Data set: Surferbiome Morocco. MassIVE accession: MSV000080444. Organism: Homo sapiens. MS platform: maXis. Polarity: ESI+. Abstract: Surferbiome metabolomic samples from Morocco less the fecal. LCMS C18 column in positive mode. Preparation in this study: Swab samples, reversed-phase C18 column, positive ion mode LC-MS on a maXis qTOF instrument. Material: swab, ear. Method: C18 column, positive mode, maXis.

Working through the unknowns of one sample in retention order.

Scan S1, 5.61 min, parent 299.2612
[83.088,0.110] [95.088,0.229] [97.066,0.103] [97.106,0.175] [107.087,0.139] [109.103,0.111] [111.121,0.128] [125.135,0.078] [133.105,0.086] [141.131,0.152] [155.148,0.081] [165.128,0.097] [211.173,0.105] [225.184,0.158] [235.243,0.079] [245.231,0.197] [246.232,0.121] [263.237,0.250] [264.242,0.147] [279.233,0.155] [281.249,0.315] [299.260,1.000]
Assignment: Composition C18H35O3+; not identified further.

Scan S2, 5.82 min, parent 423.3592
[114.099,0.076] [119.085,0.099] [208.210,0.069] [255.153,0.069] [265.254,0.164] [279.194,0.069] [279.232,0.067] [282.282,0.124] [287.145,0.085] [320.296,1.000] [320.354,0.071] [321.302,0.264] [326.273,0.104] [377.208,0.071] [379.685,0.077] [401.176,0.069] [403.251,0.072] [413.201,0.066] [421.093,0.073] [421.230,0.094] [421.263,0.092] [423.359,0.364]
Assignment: Tentative composition C25H47N2O3+. A better scan would help confirm this. (p = 0.70).
Peaks: 119.085: C9H11+; 208.210: C14H26N+; 265.254: C18H33O+ (loss of C7H14N2O2); 279.232: C18H31O2+ (loss of C7H16N2O); 282.282: C18H36NO+ (loss of C7H11NO2); 320.296: C21H38NO+ (loss of C4H9NO2); 326.273: C19H36NO3+ (loss of C6H11N); 423.359: C25H47N2O3+ precursor
Ranked candidates for C25H46N2O3 [M+H]+: CCCCCC=CCC=CCCCCCCCC(=O)NCCC[N+](C)(C)CC(=O)[O-] (0.34); something else (0.66)

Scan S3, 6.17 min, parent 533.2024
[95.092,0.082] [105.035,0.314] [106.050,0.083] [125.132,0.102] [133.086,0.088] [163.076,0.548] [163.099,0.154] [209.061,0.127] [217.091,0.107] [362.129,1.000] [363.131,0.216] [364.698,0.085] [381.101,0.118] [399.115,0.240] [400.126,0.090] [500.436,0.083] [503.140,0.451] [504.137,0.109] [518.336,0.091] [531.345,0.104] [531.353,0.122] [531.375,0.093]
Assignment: By mass alone: 125.132 C9H17+, 106.050 C3H8NO3+. No formula scored well. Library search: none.

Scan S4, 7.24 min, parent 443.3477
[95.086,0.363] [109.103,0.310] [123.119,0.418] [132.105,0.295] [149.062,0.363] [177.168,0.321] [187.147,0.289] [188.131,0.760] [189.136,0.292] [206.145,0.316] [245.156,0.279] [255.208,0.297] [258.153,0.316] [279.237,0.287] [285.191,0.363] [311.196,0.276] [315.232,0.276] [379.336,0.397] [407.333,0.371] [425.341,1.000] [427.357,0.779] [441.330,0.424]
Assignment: Neutral losses: H2O to 425.341. By mass alone: 123.119 C9H15+, 109.103 C8H13+. Formula candidates: C24H47N2O5+ (score 0.34, explains 73%). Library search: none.

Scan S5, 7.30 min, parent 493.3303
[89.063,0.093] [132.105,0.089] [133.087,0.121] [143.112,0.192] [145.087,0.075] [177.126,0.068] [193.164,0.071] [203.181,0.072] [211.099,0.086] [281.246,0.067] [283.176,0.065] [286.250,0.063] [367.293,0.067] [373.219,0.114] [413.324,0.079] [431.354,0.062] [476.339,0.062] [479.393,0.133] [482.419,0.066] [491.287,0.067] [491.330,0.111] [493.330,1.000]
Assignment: Tentative composition C30H46NaO4+. This ion alone may not settle the call.

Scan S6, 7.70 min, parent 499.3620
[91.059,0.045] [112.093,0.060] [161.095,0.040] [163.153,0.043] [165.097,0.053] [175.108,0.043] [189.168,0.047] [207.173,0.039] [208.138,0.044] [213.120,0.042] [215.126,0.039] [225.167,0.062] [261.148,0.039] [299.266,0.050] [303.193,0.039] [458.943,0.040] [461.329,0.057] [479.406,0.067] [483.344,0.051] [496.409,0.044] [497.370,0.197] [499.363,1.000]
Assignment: No formula scored well. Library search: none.

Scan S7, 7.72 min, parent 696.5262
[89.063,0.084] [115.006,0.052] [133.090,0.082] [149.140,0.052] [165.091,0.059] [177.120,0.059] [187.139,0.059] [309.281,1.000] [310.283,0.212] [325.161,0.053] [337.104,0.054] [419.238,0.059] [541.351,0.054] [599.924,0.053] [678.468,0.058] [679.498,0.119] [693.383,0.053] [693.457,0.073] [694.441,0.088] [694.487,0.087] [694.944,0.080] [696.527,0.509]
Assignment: Neutral losses: NH3 to 679.498. By mass alone: 149.140 C5H17N4O+. No formula scored well. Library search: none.

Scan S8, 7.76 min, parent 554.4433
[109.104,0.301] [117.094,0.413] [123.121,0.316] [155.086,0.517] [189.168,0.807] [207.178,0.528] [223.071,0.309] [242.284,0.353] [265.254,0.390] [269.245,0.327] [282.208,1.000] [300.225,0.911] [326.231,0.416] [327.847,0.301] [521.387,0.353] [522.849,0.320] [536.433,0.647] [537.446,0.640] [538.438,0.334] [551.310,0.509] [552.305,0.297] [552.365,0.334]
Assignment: Neutral losses: H2O to 536.433. By mass alone: 109.104 C8H13+. No formula scored well. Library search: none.
